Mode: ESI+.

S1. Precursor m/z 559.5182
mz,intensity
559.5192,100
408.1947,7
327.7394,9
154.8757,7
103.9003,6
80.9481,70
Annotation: Reads as inorganic or metal-containing ion. Elutes at 6.2 min.

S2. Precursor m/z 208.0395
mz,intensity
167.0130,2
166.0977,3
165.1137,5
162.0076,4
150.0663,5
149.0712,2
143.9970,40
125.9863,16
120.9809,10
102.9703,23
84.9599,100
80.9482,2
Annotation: Likely calcium adduct ion: CaC7H10N3O2+. Elutes at 6.1 min.

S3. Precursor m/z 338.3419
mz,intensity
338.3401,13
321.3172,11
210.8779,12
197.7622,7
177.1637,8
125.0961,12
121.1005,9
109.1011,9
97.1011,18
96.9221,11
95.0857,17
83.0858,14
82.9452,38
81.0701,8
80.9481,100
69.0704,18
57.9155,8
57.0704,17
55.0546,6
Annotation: Composition C22H44NO+; not identified further. Some main peaks are unassigned, so the spectrum may be mixed. Elutes at 6.1 min.

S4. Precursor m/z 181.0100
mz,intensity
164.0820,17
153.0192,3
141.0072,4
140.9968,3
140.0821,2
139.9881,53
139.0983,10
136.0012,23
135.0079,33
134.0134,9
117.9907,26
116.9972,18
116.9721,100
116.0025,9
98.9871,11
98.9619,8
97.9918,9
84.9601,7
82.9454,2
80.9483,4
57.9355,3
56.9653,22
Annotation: Reads as inorganic or metal-containing ion. This scan alone may not settle the call. Elutes at 6.2 min.

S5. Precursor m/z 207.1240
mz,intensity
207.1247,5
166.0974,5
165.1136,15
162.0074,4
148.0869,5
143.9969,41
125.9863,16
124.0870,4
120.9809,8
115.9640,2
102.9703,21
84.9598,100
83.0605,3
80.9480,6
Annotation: Composition C10H15N4O+; not identified further. This scan alone may not settle the call. Some main peaks are unassigned, so the spectrum may be mixed. Elutes at 6.0 min.

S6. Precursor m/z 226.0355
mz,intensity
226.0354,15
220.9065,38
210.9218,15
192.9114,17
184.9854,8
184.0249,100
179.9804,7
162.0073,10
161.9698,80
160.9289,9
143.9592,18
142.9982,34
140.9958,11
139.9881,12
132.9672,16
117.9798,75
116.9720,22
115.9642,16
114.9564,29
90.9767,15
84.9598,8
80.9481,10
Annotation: Reads as inorganic or metal-containing ion. This scan alone may not settle the call. Elutes at 6.2 min.

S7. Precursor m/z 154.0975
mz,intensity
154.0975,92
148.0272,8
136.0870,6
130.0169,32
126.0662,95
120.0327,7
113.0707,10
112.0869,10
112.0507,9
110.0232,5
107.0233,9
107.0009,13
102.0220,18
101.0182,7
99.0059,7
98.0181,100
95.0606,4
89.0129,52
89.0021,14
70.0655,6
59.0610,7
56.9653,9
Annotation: Likely formula C7H11N3O ([M+H]+, ion C7H12N3O+). Elutes at 6.0 min.

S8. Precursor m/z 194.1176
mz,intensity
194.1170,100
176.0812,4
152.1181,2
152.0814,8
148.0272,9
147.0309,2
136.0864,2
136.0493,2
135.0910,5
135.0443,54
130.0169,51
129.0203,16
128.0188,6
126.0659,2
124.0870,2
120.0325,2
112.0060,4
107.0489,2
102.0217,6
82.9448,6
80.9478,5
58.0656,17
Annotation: Best ion formula, uncertain: C11H16NO2+. Elutes at 6.0 min.

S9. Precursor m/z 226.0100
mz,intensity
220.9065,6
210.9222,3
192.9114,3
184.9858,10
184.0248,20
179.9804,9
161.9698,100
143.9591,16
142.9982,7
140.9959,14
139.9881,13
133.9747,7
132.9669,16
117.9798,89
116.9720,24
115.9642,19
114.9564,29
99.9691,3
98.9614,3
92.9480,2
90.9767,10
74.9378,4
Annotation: Reads as inorganic or metal-containing ion. Elutes at 6.3 min.

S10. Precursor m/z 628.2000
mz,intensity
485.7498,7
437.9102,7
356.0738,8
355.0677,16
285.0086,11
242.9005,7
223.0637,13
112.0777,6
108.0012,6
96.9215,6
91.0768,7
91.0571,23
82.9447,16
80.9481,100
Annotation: Reads as siloxane background ion. This scan alone may not settle the call. Elutes at 5.9 min.

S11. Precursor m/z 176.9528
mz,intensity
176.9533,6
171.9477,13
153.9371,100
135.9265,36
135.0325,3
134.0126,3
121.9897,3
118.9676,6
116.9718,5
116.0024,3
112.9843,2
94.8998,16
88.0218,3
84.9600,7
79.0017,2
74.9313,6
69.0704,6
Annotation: Reads as inorganic or metal-containing ion. Elutes at 6.3 min.

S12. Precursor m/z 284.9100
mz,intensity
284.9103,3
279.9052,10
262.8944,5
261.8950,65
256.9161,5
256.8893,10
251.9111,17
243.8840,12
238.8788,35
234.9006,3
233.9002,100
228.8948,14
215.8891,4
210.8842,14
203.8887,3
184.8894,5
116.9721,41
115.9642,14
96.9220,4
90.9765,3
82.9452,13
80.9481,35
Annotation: Reads as inorganic or metal-containing ion. Elutes at 6.3 min.

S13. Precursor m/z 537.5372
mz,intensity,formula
479.1921,3,
299.3055,19,C18H39N2O+
283.2829,5,
282.3063,5,
282.2787,100,C18H36NO+
281.2950,24,C18H37N2+
82.9450,13,
80.9479,19,
53.9516,2,
Annotation: [M+H]+ of C34H68N2O2; a weak lead is N-[2-(hexadecanoylamino)ethyl]hexadecanamide, CCCCCCCCCCCCCCCC(=O)NCCNC(=O)CCCCCCCCCCCCCCC or something close to it. Likely class: Fatty Acyls. Elutes at 6.3 min.
Chance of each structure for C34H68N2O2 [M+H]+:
N-[2-(hexadecanoylamino)ethyl]hexadecanamide, CCCCCCCCCCCCCCCC(=O)NCCNC(=O)CCCCCCCCCCCCCCC 66%
something else 34%

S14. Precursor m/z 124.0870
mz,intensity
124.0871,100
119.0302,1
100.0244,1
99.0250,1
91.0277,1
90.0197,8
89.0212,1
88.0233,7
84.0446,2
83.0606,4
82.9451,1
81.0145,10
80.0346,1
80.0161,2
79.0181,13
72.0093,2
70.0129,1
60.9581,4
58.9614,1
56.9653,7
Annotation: Best ion formula, uncertain: C6H10N3+. Elutes at 6.3 min.

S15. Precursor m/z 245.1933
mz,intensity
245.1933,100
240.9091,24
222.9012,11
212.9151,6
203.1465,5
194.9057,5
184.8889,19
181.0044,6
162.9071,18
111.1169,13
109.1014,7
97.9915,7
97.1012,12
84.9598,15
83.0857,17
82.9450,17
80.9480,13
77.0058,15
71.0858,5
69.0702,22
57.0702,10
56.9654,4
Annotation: Best ion formula, uncertain: C14H29OS+. This scan alone may not settle the call. Elutes at 6.0 min.

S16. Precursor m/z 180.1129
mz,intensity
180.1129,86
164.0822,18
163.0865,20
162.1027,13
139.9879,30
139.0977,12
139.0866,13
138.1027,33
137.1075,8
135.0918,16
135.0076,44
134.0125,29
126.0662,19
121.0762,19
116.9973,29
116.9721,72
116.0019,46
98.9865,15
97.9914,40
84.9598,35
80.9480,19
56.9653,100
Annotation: Best ion formula, uncertain: C9H14N3O+. This scan alone may not settle the call. Some main peaks are unassigned, so the spectrum may be mixed. Elutes at 6.0 min.

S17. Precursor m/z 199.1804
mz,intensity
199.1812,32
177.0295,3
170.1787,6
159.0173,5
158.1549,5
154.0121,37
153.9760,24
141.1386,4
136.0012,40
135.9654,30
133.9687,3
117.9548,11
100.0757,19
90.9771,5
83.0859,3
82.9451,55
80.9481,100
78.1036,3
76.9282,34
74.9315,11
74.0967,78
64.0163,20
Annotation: Best ion formula, uncertain: C11H23N2O+. Some main peaks are unassigned, so the spectrum may be mixed. Elutes at 6.2 min.

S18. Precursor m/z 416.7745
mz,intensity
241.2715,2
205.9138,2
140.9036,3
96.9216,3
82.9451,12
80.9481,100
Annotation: Reads as inorganic or metal-containing ion. Elutes at 6.3 min.

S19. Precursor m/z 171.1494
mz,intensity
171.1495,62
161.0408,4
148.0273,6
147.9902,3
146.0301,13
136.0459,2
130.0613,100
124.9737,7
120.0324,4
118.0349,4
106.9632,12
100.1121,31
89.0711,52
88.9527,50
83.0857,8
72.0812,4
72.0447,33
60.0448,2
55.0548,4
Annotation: Likely formula C9H18N2O ([M+H]+, ion C9H19N2O+). Elutes at 6.2 min.

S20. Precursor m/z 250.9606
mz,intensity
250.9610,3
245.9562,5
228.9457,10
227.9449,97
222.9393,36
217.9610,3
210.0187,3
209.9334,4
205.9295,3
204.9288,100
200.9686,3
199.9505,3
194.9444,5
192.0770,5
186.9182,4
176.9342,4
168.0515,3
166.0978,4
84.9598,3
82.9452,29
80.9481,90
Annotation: Reads as inorganic or metal-containing ion. Elutes at 6.1 min.

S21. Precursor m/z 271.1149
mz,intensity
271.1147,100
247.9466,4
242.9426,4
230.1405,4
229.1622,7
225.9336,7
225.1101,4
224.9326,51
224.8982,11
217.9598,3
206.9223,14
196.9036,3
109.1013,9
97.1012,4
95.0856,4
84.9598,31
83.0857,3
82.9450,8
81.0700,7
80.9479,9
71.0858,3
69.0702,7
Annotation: Reads as inorganic or metal-containing ion. Elutes at 6.0 min.

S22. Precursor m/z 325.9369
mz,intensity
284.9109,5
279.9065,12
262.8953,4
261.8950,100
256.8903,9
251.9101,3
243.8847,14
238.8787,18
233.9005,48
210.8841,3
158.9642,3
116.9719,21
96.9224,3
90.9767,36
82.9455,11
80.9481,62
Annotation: Reads as inorganic or metal-containing ion. Elutes at 6.3 min.

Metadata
Source given for the study: environmental samples
Instrument: Q Exactive
Study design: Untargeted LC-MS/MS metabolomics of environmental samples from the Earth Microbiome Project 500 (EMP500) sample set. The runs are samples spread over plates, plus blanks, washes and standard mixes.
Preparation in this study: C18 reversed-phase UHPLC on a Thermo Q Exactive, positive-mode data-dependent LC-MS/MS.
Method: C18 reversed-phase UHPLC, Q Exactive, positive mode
Title: EMP 500 Metabolomics
Accession: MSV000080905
